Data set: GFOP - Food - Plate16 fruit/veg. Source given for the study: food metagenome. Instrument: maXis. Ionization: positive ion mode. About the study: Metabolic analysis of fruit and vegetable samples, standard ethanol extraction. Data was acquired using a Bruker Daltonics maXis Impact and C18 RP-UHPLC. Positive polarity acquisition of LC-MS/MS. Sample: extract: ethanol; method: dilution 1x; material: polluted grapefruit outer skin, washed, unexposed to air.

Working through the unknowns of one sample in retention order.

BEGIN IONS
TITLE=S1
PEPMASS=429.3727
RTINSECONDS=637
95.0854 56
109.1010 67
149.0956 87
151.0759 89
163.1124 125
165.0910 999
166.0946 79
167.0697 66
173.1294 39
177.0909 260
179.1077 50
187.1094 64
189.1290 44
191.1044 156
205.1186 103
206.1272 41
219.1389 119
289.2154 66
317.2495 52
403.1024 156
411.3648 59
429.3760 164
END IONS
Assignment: Ion formula C29H49O2+; adduct and structure open. Class: Prenol lipids. This scan alone may not settle the call. (p = 0.94).
Peak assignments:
- 429.3760: C29H49O2+ (precursor)
- 289.2154: C19H29O2+
- 177.0909: C11H13O2+
- 165.0910: C10H13O2+
- 163.1124: C11H15O+
- 151.0759: C9H11O2+
- 149.0956: C10H13O+
- 109.1010: C8H13+
- 95.0854: C7H11+
Chance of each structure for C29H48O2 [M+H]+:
- C=C(C)CCCC(C)CCCC(C)CCCC1(C)CCc2c(C)c(O)c(C)c(C)c2O1 0.30
- C=C(C)C(CCC(C)CCCC(C)C)CCC1(C)CCc2c(C)c(O)c(C)c(C)c2O1 0.03
- other 0.67

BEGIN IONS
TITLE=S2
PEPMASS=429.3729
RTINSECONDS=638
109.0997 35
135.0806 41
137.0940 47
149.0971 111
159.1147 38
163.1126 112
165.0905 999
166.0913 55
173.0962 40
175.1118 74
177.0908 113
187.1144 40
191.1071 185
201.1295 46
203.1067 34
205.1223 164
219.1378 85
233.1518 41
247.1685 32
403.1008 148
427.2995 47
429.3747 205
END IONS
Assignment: Likely formula C29H48O2 ([M+H]+, ion C29H49O2+). Class: Prenol lipids. (p = 0.71).
Peak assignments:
- 429.3747: C29H49O2+ (precursor)
- 219.1378: C14H19O2+
- 205.1223: C13H17O2+
- 191.1071: C12H15O2+
- 177.0908: C11H13O2+
- 175.1118: C12H15O+
- 165.0905: C10H13O2+
- 135.0806: C9H11O+
Chance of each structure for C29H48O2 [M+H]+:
- C=C(C)CCCC(C)CCCC(C)CCCC1(C)CCc2c(C)c(O)c(C)c(C)c2O1 0.30
- C=C(C)C(CCC(C)CCCC(C)C)CCC1(C)CCc2c(C)c(O)c(C)c(C)c2O1 0.03
- other 0.67

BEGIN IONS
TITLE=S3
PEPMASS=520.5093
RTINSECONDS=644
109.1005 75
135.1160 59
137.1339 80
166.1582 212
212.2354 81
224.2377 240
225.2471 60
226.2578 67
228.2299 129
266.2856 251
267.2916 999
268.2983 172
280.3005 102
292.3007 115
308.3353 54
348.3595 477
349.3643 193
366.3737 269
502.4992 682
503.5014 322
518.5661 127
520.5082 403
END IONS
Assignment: Likely formula C34H67NO3 ([M+H-H2O]+, ion C34H66NO2+). Class: Sphingolipids. (p = 0.90).
Peak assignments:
- 520.5082: C34H66NO2+ (precursor)
- 502.4992: C34H64NO+ (loss of H2O)
- 366.3737: C24H48NO+
- 280.3005: C19H38N+
- 224.2377: C15H30N+
- 166.1582: C11H20N+
- 135.1160: C10H15+
- 109.1005: C8H13+

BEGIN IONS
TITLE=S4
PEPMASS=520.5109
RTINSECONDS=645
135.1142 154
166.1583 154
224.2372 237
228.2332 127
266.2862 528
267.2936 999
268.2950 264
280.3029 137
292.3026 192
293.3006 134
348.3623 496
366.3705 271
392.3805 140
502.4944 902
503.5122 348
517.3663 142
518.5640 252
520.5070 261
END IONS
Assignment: Best ion formula, uncertain: C34H66NO2+. This scan alone may not settle the call.

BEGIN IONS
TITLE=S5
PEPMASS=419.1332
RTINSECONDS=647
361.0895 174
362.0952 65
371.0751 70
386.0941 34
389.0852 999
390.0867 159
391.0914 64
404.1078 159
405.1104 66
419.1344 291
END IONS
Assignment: Candidate ion formulas, none certain: C21H28BrN2O2+, score 0.37. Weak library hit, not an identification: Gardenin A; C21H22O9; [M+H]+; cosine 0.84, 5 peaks.

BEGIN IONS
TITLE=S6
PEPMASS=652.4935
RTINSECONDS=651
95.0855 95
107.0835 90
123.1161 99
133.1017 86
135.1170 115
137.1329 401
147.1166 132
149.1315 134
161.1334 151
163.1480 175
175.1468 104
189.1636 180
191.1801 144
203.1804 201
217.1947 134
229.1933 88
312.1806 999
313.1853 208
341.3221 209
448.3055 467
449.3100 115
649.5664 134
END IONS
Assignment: Best ion formula, uncertain: C41H66NO5+. (p = 0.53).
Peak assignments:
- 448.3055: C26H42NO5+
- 312.1806: C16H26NO5+
- 217.1947: C16H25+
- 191.1801: C14H23+
- 189.1636: C14H21+
- 163.1480: C12H19+
- 149.1315: C11H17+
- 147.1166: C11H15+
- 137.1329: C10H17+
- 135.1170: C10H15+
- 133.1017: C10H13+
- 123.1161: C9H15+
- 95.0855: C7H11+

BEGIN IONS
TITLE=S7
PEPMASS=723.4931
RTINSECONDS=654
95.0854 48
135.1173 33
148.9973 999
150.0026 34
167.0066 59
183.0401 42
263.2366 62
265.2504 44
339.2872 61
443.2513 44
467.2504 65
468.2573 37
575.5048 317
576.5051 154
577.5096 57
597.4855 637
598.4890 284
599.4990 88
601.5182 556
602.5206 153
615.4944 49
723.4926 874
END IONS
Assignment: Likely formula C39H73O8P ([M+Na]+, ion C39H73NaO8P+). Class: Glycerophospholipids. (p = 0.83).
Peak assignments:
- 723.4926: C39H73NaO8P+ (precursor)
- 615.4944: C37H68NaO5+
- 599.4990: C37H68NaO4+
- 575.5048: C37H67O4+
- 443.2513: C21H41NaO6P+
- 339.2872: C19H40NaO3+
- 265.2504: C16H34NaO+
- 263.2366: C18H31O+
- 148.9973: C2H7NaO4P+
- 95.0854: C7H11+
Chance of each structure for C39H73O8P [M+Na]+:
- 1-palmitoyl-2-linoleoyl-glycero-3-phosphoethanol, CCCCCC=CCC=CCCCCCCCC(=O)OC(COC(=O)CCCCCCCCCCCCCCC)COP(=O)(O)OCC 0.30
- CCCCCC=CCC=CCCCCCCCC(=O)OCC(COP(=O)(O)OCC)OC(=O)CCCCCCCCCCCCCCC 0.10
- CCCCCCC=CCC=CCCCCCCCC(=O)OC(COC(=O)CCCCCCCCCCCCCC)COP(=O)(O)OCC 0.06
- CCCCCC=CCC=CCCCCCCCC(=O)OC(COC(=O)C(C)CCCCCCCCCCCCC)COP(=O)(O)OCC 0.05
- CCCCCC=CCC=CCCCCCCCCCC(=O)OC(COC(=O)CCCCCCCCCCCCC)COP(=O)(O)OCC 0.03
- other 0.46

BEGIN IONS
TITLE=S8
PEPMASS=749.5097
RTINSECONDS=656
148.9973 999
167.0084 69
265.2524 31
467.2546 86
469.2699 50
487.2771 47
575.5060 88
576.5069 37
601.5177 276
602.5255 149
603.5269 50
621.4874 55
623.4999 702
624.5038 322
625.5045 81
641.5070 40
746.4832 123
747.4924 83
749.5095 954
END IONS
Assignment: Likely formula C41H75O8P ([M+Na]+, ion C41H75NaO8P+). (p = 0.95).
Peak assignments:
- 749.5095: C41H75NaO8P+ (precursor)
- 467.2546: C25H40O6P+
- 167.0084: C2H9NaO5P+
- 148.9973: C2H7NaO4P+
Chance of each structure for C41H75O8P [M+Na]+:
- CCCCCC=CCC=CCCCCCCCC(=O)OC(COC(=O)CCCCCCCC=CCCCCCCCC)COP(=O)(O)OCC 0.30
- CCCCCC=CCC=CCC=CCCCCCCC(=O)OC(COC(=O)CCCCCCCCCCCCCCC)COP(=O)(O)OCC 0.09
- other 0.61

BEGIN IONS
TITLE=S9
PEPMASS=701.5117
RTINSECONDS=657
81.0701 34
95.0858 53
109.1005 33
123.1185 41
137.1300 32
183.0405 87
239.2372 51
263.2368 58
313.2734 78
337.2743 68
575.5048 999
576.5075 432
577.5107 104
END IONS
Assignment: Tentatively 1-palmitoyl-2-linoleoyl-glycero-3-phosphoethanol, CCCCCC=CCC=CCCCCCCCC(=O)OC(COC(=O)CCCCCCCCCCCCCCC)COP(=O)(O)OCC or a related isomer (C39H73O8P, [M+H]+). Class: Glycerophospholipids. (p = 0.55).
Peak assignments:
- 575.5048: C37H67O4+
- 337.2743: C21H37O3+
- 313.2734: C19H37O3+
- 263.2368: C18H31O+
- 239.2372: C16H31O+
- 95.0858: C7H11+
Chance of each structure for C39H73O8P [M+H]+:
- 1-palmitoyl-2-linoleoyl-glycero-3-phosphoethanol, CCCCCC=CCC=CCCCCCCCC(=O)OC(COC(=O)CCCCCCCCCCCCCCC)COP(=O)(O)OCC 0.55
- CCCCCC=CCC=CCCCCCCCC(=O)OCC(COP(=O)(O)OCC)OC(=O)CCCCCCCCCCCCCCC 0.13
- CCCCCC=CCC=CCCCCCCCC(=O)OC(COC(=O)C(C)CCCCCCCCCCCCC)COP(=O)(O)OCC 0.03
- other 0.29

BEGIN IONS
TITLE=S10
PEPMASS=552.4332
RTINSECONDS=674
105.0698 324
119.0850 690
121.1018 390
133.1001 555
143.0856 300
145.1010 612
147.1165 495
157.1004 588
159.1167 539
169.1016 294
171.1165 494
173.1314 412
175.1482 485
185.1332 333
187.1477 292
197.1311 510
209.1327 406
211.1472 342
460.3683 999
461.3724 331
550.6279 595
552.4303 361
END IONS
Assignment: Small ions: 171.1165 C13H15+, 159.1167 C12H15+, 147.1165 C11H15+, 145.1010 C11H13+, 143.0856 C11H11+, 119.0850 C9H11+, 105.0698 C8H9+.

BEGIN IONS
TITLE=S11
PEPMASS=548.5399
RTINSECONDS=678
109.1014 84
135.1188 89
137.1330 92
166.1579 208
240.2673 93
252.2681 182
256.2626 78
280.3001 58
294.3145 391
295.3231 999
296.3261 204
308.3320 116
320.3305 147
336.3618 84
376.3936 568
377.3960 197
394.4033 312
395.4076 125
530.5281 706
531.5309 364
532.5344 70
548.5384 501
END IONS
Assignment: Probably Cer 36:1;O2, C36H71NO3, as [M+H-H2O]+. (p = 0.77).
Peak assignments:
- 548.5384: C36H70NO2+ (precursor)
- 530.5281: C36H68NO+ (loss of H2O)
- 394.4033: C26H52NO+
- 376.3936: C26H50N+
- 336.3618: C23H46N+
- 320.3305: C22H42N+
- 294.3145: C20H40N+
- 280.3001: C19H38N+
- 256.2626: C16H34NO+
- 252.2681: C17H34N+
- 166.1579: C11H20N+
- 137.1330: C10H17+
- 109.1014: C8H13+

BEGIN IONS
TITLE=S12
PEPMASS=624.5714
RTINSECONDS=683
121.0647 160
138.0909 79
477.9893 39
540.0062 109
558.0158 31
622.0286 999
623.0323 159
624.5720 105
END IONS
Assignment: Small ions: 138.0909 C8H12NO+, 121.0647 C8H9O+.

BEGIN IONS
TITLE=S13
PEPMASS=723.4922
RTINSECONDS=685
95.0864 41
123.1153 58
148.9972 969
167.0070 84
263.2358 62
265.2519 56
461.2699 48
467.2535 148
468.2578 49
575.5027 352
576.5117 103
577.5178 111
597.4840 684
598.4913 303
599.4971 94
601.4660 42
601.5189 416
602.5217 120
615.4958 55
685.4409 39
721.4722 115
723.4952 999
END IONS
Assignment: Likely formula C39H73O8P ([M+Na]+, ion C39H73NaO8P+). This scan alone may not settle the call. (p = 0.73).
Peak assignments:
- 723.4952: C39H73NaO8P+ (precursor)
- 598.4913: C37H67NaO4+•
- 576.5117: C37H68O4+•
- 575.5027: C37H67O4+
- 467.2535: C23H41NaO6P+
- 265.2519: C18H33O+
- 263.2358: C18H31O+
- 167.0070: C2H9NaO5P+
- 148.9972: C2H7NaO4P+
- 95.0864: C7H11+
Chance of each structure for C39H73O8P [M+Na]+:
- 1-palmitoyl-2-linoleoyl-glycero-3-phosphoethanol, CCCCCC=CCC=CCCCCCCCC(=O)OC(COC(=O)CCCCCCCCCCCCCCC)COP(=O)(O)OCC 0.30
- CCCCCC=CCC=CCCCCCCCC(=O)OCC(COP(=O)(O)OCC)OC(=O)CCCCCCCCCCCCCCC 0.15
- CCCCCC=CCC=CCCCCCCCC(=O)OC(COC(=O)C(C)CCCCCCCCCCCCC)COP(=O)(O)OCC 0.03
- other 0.52

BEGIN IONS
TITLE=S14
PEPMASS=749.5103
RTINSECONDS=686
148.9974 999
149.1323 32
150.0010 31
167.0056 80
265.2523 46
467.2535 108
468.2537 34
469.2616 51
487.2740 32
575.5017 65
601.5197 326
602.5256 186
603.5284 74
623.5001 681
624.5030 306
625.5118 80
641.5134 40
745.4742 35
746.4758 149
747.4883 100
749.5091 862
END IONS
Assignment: Likely formula C41H75O8P ([M+Na]+, ion C41H75NaO8P+). (p = 0.95).
Peak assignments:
- 749.5091: C41H75NaO8P+ (precursor)
- 641.5134: C41H69O5+
- 601.5197: C39H69O4+
- 265.2523: C18H33O+
- 148.9974: C2H7NaO4P+
Chance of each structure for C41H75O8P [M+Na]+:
- CCCCCC=CCC=CCCCCCCCC(=O)OC(COC(=O)CCCCCCCC=CCCCCCCCC)COP(=O)(O)OCC 0.30
- CCCCCC=CCC=CCC=CCCCCCCC(=O)OC(COC(=O)CCCCCCCCCCCCCCC)COP(=O)(O)OCC 0.09
- other 0.61

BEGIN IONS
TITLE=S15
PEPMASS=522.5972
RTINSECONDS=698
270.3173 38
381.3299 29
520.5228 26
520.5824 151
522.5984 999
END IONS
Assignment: Ion formula C36H76N+; adduct and structure open. This scan alone may not settle the call.

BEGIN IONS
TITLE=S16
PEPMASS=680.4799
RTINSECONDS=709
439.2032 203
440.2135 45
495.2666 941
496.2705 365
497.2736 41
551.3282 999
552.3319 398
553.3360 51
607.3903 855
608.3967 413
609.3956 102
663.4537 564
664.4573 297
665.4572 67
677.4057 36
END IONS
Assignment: [M+NH4]+ of C42H63O4P, probably Tris(2,4-di-tert-butylphenyl)phosphate, CC(C)(C)c1ccc(OP(=O)(Oc2ccc(C(C)(C)C)cc2C(C)(C)C)Oc2ccc(C(C)(C)C)cc2C(C)(C)C)c(C(C)(C)C)c1. Class: Organic phosphoric acids and derivatives. (p = 0.80).
Peak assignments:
- 663.4537: C42H64O4P+ (loss of NH3)
- 608.3967: C38H57O4P+•
- 607.3903: C38H56O4P+ (loss of C4H11N)
- 551.3282: C34H48O4P+
- 495.2666: C30H40O4P+
- 439.2032: C26H32O4P+
Chance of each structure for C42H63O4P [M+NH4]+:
- Tris(2,4-di-tert-butylphenyl)phosphate, CC(C)(C)c1ccc(OP(=O)(Oc2ccc(C(C)(C)C)cc2C(C)(C)C)Oc2ccc(C(C)(C)C)cc2C(C)(C)C)c(C(C)(C)C)c1 0.80
- other 0.20

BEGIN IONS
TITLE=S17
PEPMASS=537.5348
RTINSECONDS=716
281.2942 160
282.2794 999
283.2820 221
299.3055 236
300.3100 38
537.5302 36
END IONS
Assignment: Tentatively N-[2-(hexadecanoylamino)ethyl]hexadecanamide, CCCCCCCCCCCCCCCC(=O)NCCNC(=O)CCCCCCCCCCCCCCC or a related isomer (C34H68N2O2, [M+H]+). Class: Fatty Acyls. (p = 0.68).
Peak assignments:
- 537.5302: C34H69N2O2+ (precursor)
- 299.3055: C18H39N2O+
- 282.2794: C18H36NO+
- 281.2942: C18H37N2+
Chance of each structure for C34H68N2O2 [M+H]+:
- N-[2-(hexadecanoylamino)ethyl]hexadecanamide, CCCCCCCCCCCCCCCC(=O)NCCNC(=O)CCCCCCCCCCCCCCC 0.68
- other 0.32

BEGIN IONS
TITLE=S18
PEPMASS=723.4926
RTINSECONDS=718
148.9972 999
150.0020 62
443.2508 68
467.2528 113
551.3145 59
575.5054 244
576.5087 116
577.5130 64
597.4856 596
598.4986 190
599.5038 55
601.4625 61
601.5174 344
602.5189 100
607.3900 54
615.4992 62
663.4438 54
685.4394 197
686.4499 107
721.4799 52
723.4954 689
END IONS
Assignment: Tentatively CCCCCC=CCC=CCCCCCCCC(=O)OCC(COP(=O)(O)OCC)OC(=O)CCCCCCCCCCCCCCC or a related isomer (C39H73O8P, [M+Na]+). Class: Glycerophospholipids. (p = 0.52).
Peak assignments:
- 723.4954: C39H73NaO8P+ (precursor)
- 615.4992: C39H67O5+
- 601.5174: C37H70NaO4+
- 467.2528: C23H41NaO6P+
- 148.9972: C2H7NaO4P+
Chance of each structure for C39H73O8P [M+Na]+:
- 1-palmitoyl-2-linoleoyl-glycero-3-phosphoethanol, CCCCCC=CCC=CCCCCCCCC(=O)OC(COC(=O)CCCCCCCCCCCCCCC)COP(=O)(O)OCC 0.30
- CCCCCC=CCC=CCCCCCCCC(=O)OCC(COP(=O)(O)OCC)OC(=O)CCCCCCCCCCCCCCC 0.20
- CCCCCC=CCC=CCCCCCCCC(=O)OC(COC(=O)C(C)CCCCCCCCCCCCC)COP(=O)(O)OCC 0.04
- other 0.46

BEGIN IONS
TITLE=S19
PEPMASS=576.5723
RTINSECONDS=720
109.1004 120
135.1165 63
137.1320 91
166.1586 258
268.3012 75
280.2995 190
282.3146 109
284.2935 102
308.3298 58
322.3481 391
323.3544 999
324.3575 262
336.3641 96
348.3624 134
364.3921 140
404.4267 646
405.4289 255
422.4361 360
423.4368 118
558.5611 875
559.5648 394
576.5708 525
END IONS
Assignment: Mass differences fit H2O to 558.5611. Small ions: 166.1586 C11H20N+, 137.1320 C10H17+, 135.1165 C10H15+.

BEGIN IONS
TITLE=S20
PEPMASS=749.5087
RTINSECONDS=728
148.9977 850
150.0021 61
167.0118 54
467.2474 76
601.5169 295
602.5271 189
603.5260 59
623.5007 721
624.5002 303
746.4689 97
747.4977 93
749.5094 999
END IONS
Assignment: Likely formula C41H75O8P ([M+Na]+, ion C41H75NaO8P+). (p = 0.94).
Peak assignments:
- 749.5094: C41H75NaO8P+ (precursor)
- 602.5271: C39H70O4+•
- 148.9977: C2H7NaO4P+
Chance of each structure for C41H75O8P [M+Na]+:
- CCCCCC=CCC=CCCCCCCCC(=O)OC(COC(=O)CCCCCCCC=CCCCCCCCC)COP(=O)(O)OCC 0.30
- CCCCCC=CCC=CCC=CCCCCCCC(=O)OC(COC(=O)CCCCCCCCCCCCCCC)COP(=O)(O)OCC 0.09
- other 0.61

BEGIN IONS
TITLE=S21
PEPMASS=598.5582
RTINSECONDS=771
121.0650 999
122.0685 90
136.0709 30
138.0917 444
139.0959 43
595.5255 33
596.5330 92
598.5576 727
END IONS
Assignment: Small ions: 138.0917 C8H12NO+, 121.0650 C8H9O+.

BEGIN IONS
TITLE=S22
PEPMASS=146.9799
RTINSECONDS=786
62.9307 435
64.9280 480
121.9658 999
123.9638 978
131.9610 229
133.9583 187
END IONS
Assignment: Likely inorganic or metal-containing ion. (p = 0.80)

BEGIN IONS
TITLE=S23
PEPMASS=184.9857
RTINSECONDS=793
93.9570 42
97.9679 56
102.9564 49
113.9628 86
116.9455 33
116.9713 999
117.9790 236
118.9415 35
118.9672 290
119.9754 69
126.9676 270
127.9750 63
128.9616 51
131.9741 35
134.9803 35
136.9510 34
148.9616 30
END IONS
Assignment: Likely inorganic or metal-containing ion. (p = 0.80)
